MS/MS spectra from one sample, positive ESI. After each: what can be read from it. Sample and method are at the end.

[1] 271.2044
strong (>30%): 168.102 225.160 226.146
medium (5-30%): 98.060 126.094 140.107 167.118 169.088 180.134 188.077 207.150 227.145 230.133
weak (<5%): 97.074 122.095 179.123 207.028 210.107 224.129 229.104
Precursor loses C2H7N to 226.146. Formula: undetermined. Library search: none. It comes off at 12.5 min.

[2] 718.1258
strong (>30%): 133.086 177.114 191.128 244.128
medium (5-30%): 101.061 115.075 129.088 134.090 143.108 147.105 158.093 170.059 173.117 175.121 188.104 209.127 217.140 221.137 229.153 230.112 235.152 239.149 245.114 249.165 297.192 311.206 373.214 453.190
By mass alone: 115.075 C6H11O2+. Formula: undetermined. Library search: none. It comes off at 7.3 min.

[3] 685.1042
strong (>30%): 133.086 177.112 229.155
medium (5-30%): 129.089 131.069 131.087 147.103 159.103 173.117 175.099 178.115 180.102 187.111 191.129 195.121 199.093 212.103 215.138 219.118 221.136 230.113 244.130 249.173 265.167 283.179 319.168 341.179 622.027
By mass alone: 173.117 C9H17O3+. Formula: undetermined. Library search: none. It comes off at 6.7 min.

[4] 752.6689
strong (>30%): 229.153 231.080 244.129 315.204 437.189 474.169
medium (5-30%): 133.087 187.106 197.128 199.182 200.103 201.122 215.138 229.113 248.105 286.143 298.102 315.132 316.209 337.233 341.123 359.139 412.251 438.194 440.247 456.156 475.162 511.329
By mass alone: 133.087 C6H13O3+. Formula: undetermined. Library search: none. It comes off at 7.7 min.

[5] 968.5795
strong (>30%): 473.275
medium (5-30%): 298.176 397.243 474.277 496.312 497.315 968.580 [C49H78N9O11+ (precursor)]
weak (<5%): 169.134 197.128 199.107 245.118 279.170 296.196 [C15H26N3O3+] 299.179 342.183 360.192 369.250 376.224 379.232 395.263 398.246 468.317 469.321 475.278 478.305 572.343 573.348 593.364
Tentatively CC(C)CC(NC(=O)C(Cc1ccccc1)NC(=O)C1CCCN1C(=O)C1CCCN1C(=O)C(NC(=O)C(NC(=O)C(NC(=O)C1CCCN1C(=O)C(N)C(C)O)C(C)C)C(C)C)C(C)C)C(=O)O or a related isomer (C49H77N9O11, [M+H]+). Class: Polypeptides. It comes off at 5.3 min.
Possible structures for C49H77N9O11 [M+H]+ (probability): 0.38 CC(C)CC(NC(=O)C(Cc1ccccc1)NC(=O)C1CCCN1C(=O)C1CCCN1C(=O)C(NC(=O)C(NC(=O)C(NC(=O)C1CCCN1C(=O)C(N)C(C)O)C(C)C)C(C)C)C(C)C)C(=O)O; 0.62 other

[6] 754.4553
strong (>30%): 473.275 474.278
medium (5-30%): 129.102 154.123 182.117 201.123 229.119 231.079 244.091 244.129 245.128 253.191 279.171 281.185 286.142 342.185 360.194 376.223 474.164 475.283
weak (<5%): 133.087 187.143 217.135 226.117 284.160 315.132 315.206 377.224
By mass alone: 154.123 C9H16NO+, 129.102 C6H13N2O+. Formula: undetermined. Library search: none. It comes off at 7.4 min.

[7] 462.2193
strong (>30%): 127.087 [C6H11N2O+] 129.102 [C6H13N2O+] 130.050 [C5H8NO3+] 147.077 [C5H11N2O3+] 159.113 [C7H15N2O2+] 171.077 [C7H11N2O3+] 185.092 [C8H13N2O3+] 187.108 [C8H15N2O3+] 189.086 [C7H13N2O4+] 199.108 [C9H15N2O3+] 217.082 [C8H13N2O5+] 241.082 [C10H13N2O5+] 245.076 [C9H13N2O6+] 258.108 [C10H16N3O5+]
medium (5-30%): 102.054 [C4H8NO2+] 134.045 155.081 [C7H11N2O2+] 175.091 175.118 [C6H15N4O2+] 181.098 [C9H13N2O2+] 199.069 203.102 [C8H15N2O4+] 213.086 226.117 227.068 [C12H9N3O2+•] 244.128 [C10H18N3O4+] 263.108 268.132
Likely formula C18H31N5O9 ([M+H]+, ion C18H32N5O9+). It comes off at 1.3 min.

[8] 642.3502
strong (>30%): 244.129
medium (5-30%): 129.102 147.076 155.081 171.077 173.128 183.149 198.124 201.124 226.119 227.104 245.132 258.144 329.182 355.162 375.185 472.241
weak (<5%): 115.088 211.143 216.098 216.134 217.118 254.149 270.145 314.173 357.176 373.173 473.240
By mass alone: 147.076 C5H11N2O3+, 129.102 C6H13N2O+. Formula: undetermined. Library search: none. It comes off at 4.2 min.

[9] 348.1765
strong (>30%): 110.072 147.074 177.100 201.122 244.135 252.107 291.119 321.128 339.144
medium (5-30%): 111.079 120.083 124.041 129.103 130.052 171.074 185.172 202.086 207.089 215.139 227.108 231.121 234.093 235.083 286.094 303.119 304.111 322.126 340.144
Precursor loses C2H7N to 303.119. By mass alone: 129.103 C6H13N2O+. Formula: undetermined. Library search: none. It comes off at 2.8 min.

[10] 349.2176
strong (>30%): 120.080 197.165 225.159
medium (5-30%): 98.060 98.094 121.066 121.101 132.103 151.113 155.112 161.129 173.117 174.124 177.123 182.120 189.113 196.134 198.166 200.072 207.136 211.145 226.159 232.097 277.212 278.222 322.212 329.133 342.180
By mass alone: 173.117 C9H17O3+, 121.101 C9H13+, 120.080 C8H10N+. Commonly read as 120.080 (phenylalanine immonium), though other structures fit. Formula: undetermined. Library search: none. It comes off at 6.4 min.

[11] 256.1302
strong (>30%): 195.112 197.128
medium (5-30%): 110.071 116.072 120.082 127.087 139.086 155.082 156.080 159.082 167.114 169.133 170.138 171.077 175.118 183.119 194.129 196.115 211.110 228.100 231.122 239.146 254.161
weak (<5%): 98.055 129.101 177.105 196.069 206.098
Precursor loses C5H7NO3 to 127.087. By mass alone: 127.087 C6H11N2O+, 110.071 C5H8N3+. Commonly read as 110.071 (histidine immonium), though other structures fit. Formula: undetermined. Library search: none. It comes off at 1.9 min.

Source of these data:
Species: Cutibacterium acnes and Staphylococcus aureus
Instrument: maXis
Medium: BHI with XAD16
Strain: KPA171202 and JE2
Material: culture XAD16 extract
Extract: methanol-water (4:1)
Setting: anaerobic
Treatment: coculture
Method: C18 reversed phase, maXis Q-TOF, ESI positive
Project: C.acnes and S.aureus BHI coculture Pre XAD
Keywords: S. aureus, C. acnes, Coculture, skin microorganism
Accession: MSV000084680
